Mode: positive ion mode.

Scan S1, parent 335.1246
m/z 335.1257 100 "C19H20NaO4+ precursor"; 256.9761 4; 256.9611 2; 250.0777 1; 149.0238 13 "C8H5O3+"
Interpretation: Ion formula probably C19H20NaO4+. This scan alone may not settle the call. (p = 0.87). Retention 2.4 min.

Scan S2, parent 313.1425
m/z 313.1422 46 "C19H21O4+ precursor"; 253.1583 7; 239.0655 4; 235.1545 8; 212.1224 5; 205.0847 33 "C12H13O3+"; 149.0240 100 "C8H5O3+"; 91.0561 79
Interpretation: Ion formula probably C19H21O4+. Another ion of the same compound would help confirm this. (p = 0.65). Retention 2.4 min.

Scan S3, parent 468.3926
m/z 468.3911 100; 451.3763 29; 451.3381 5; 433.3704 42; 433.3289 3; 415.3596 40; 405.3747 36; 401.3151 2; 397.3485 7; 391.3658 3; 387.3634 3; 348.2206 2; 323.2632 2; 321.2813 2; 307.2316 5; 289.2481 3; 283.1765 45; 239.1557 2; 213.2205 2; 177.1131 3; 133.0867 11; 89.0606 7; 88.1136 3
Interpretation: Small ions: 133.0867 C6H13O3+, 89.0606 C4H9O2+. Often a marker: 133.0867 (polyethylene glycol unit); isomers are possible. Retention 2.4 min.

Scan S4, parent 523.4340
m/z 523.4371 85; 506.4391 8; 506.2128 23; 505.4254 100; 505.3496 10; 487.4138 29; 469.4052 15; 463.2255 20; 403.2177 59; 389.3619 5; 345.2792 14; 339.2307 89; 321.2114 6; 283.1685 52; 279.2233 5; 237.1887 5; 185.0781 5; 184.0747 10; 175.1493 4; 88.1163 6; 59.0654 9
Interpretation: Mass differences fit H2O to 505.4254, 2 H2O to 487.4138, 3 H2O to 469.4052. Retention 2.4 min.

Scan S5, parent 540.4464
m/z 540.4454 100 "C28H62NO8+ precursor"; 523.4219 15 "C28H59O8+ (NH3 lost)"; 505.4250 5; 327.2015 48 "C14H31O8+"; 283.1758 2 "C12H27O7+"; 177.1113 6; 133.0866 12; 89.0618 5
Interpretation: C28H62NO8+; most likely C28H58O8 as [M+NH4]+. No structure assigned. (p = 0.87). Retention 2.4 min.
Ranked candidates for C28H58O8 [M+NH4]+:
- CCCCCCCCCCCCCCOCCOCCOCCOCCOCCOCCOCCO 26%
- CCCCCCCCCCCCC(C)OCCOCCOCCOCCOCCOCCOCCO (in silico) 6%
- not listed 68%

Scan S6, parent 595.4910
m/z 578.4870 42; 577.4813 96 "C36H65O5+ (H2O lost)"; 560.4759 100 "C36H64O4+•"; 559.4733 63 "C36H63O4+ (2 H2O lost)"; 542.4664 9; 541.4697 5; 535.3659 10; 524.4587 5; 463.3715 9; 450.3660 5; 435.3448 16 "C27H47O4+"; 433.3636 7; 429.3696 6; 417.3419 9; 405.3715 14 "C27H49O2+"; 391.3554 18 "C26H47O2+"; 319.1927 6; 279.2311 16 "C18H31O2+"; 277.2221 5; 121.0990 4
Interpretation: C36H67O6+; most likely C36H66O6 as [M+H]+. No structure assigned. (p = 0.80). Retention 2.4 min.
Ranked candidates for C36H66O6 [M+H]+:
- CCCCCCC(O)CC=CCCCCCCC(C(=O)O)C(=CCC(O)CCCCCC)CCCCCCCC(=O)O 18%
- CCCCCCC(O)CC=CCCCCCCC(C(=O)O)C(=CCCCCCCCCO)CCCCCCCC(=O)O 8%
- CCCCCCC1C=CC(CCCCCCCC(=O)O)C(C(O)C(O)CCCCCCCC(=O)O)C1CCCCCC (in silico) 3%
- not listed 71%

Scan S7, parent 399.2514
m/z 399.2498 100 "C18H40O7P+ precursor"; 382.3568 4; 382.3300 5; 382.2927 3; 381.3118 6; 364.3214 6; 338.9722 5; 322.2118 2; 321.1999 2; 316.1156 2; 299.1810 2; 299.1609 25 "C12H28O6P+"; 256.9635 1; 243.0966 3; 199.0735 13 "C6H16O5P+"; 101.0953 2 "C6H13O+"; 88.1122 2; 59.0611 2; 57.0694 2 "C4H9+"
Interpretation: [M+H]+ of C18H39O7P; a weak lead is Tri(butoxyethyl)phosphate, CCCCOCCOP(=O)(OCCOCCCC)OCCOCCCC or something close to it. (p = 0.58). Retention 2.5 min.
Ranked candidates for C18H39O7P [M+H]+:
- Tri(butoxyethyl)phosphate, CCCCOCCOP(=O)(OCCOCCCC)OCCOCCCC 43%
- tris[1-(2-methylpropoxy)ethyl] phosphate, CC(C)COC(C)OP(=O)(OC(C)OCC(C)C)OC(C)OCC(C)C 5%
- not listed 52%

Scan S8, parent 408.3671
m/z 408.3695 48 "C22H50NO5+ precursor"; 391.3412 66 "C22H47O5+ (NH3 lost)"; 195.1238 100 "C8H19O5+"; 177.1129 5; 149.0247 6; 133.0873 15; 89.0613 18
Interpretation: [M+NH4]+ of C22H46O5; a weak lead is 2-[2-[2-(2-tetradecoxyethoxy)ethoxy]ethoxy]ethanol, CCCCCCCCCCCCCCOCCOCCOCCOCCO or something close to it. Class: Organooxygen compounds. (p = 0.51). Retention 2.5 min.
Ranked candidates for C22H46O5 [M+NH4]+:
- 2-[2-[2-(2-tetradecoxyethoxy)ethoxy]ethoxy]ethanol, CCCCCCCCCCCCCCOCCOCCOCCOCCO 51%
- not listed 49%

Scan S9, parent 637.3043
m/z 637.3037 100 "C33H51O8P2+ precursor"; 581.2421 61 "C29H43O8P2+ (C4H8 lost)"; 525.1799 19 "C25H35O8P2+"; 469.1171 4 "C21H27O8P2+"; 393.0862 6 "C15H23O8P2+"; 337.0237 6
Interpretation: Ion formula probably C33H51O8P2+. Another ion of the same compound would help confirm this. (p = 0.75). Retention 2.5 min.

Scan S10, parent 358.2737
m/z 358.2767 16 "C23H36NO2+ precursor"; 341.0952 11; 285.1858 13 "C19H25O2+ (piece *c1cc(C)cc(Cc2cc(C)cc(C(C)(C)C)c2O)c1O)"; 229.1235 18 "C15H17O2+"; 177.1278 100 "C12H17O+ (piece *Cc1cc(C)cc(C(C)(C)C)c1O)"; 121.0657 16 "C8H9O+"
Interpretation: Likely 2,2`-Methylenebis(6-tert-butyl-p-cresol), Cc1cc(Cc2cc(C)cc(C(C)(C)C)c2O)c(O)c(C(C)(C)C)c1 (C23H32O2, [M+NH4]+). (p = 0.77). Retention 2.6 min.
Ranked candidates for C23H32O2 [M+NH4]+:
- 2,2`-Methylenebis(6-tert-butyl-p-cresol), Cc1cc(Cc2cc(C)cc(C(C)(C)C)c2O)c(O)c(C(C)(C)C)c1 77%
- not listed 23%

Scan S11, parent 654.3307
m/z 654.3282 13 "C33H54NO8P2+ precursor"; 637.3021 100 "C33H51O8P2+ (NH3 lost)"; 581.2402 35 "C29H43O8P2+ (C4H11N lost)"; 525.1785 14 "C25H35O8P2+"; 469.1173 4 "C21H27O8P2+"; 393.0865 6 "C15H23O8P2+"; 337.0235 4
Interpretation: C33H54NO8P2+; most likely C33H50O8P2 as [M+NH4]+. No structure assigned. (p = 0.78). Retention 2.6 min.
Ranked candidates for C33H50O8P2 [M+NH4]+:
- CC(C)(C)c1ccc(OP2(=O)OCC3(CO2)COP(=O)(Oc2ccc(C(C)(C)C)cc2C(C)(C)C)OC3)c(C(C)(C)C)c1 61%
- not listed 39%

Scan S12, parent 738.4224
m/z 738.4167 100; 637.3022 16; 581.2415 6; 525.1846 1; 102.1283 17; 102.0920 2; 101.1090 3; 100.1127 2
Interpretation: Small ions: 102.1283 C6H16N+, 102.0920 C5H12NO+, 100.1127 C6H14N+. Formula candidates: C35H64NO15+ (82% of fragment height). Retention 2.6 min.

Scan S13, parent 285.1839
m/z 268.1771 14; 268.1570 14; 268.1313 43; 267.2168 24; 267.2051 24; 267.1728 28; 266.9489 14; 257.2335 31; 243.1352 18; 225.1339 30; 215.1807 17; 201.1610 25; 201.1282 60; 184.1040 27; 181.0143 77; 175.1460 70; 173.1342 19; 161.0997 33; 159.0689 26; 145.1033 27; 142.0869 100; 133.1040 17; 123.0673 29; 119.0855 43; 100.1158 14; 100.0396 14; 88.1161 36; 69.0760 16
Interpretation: Mass differences fit NH3 to 268.1570, H2O to 267.1728. Small ions: 119.0855 C9H11+. Retention 2.7 min.

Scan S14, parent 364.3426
m/z 364.3421 41 "C20H46NO4+ precursor"; 347.3156 40 "C20H43O4+ (NH3 lost)"; 151.0967 100 "C6H15O4+"; 133.0862 8; 89.0614 22
Interpretation: Likely 2-[2-(2-tetradecoxyethoxy)ethoxy]ethanol, CCCCCCCCCCCCCCOCCOCCOCCO or a close isomer (C20H42O4, [M+NH4]+). (p = 0.72). Retention 2.7 min.
Ranked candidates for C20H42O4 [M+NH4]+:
- 2-[2-(2-tetradecoxyethoxy)ethoxy]ethanol, CCCCCCCCCCCCCCOCCOCCOCCO 72%
- not listed 28%

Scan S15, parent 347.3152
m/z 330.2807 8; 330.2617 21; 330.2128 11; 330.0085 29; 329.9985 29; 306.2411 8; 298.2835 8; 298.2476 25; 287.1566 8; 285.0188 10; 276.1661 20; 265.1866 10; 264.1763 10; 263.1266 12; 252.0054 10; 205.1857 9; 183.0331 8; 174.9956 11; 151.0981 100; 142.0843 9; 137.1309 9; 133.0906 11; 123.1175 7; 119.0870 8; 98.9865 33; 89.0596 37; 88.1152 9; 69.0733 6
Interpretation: Ion formula probably C20H43O4+. Retention 2.7 min.

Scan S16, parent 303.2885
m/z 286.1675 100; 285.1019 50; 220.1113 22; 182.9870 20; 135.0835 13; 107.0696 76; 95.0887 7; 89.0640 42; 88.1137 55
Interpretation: Composition C18H39O3+; not identified further. Another ion of the same compound would help confirm this. Retention 2.8 min.

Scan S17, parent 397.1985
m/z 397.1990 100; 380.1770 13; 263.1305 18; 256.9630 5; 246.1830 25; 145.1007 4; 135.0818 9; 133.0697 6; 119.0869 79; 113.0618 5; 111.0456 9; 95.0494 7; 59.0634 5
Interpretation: Ion formula probably C24H29O5+. This scan alone may not settle the call. Retention 2.8 min.

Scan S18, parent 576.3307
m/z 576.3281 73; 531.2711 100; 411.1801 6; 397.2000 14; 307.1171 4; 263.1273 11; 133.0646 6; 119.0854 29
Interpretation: Small ions: 119.0854 C9H11+. Formula candidates: C27H50N3O8S+ (93% of fragment height). Retention 2.8 min.

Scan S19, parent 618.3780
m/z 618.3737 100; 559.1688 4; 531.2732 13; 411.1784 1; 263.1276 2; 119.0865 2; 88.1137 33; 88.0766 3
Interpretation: Small ions: 119.0865 C9H11+, 88.0766 C4H10NO+. Retention 2.8 min.

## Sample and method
Organism: Homo sapiens
Method: positive mode
Clinical group: Sudden Infant Death Syndrome
Material: postmortem serum
Dataset: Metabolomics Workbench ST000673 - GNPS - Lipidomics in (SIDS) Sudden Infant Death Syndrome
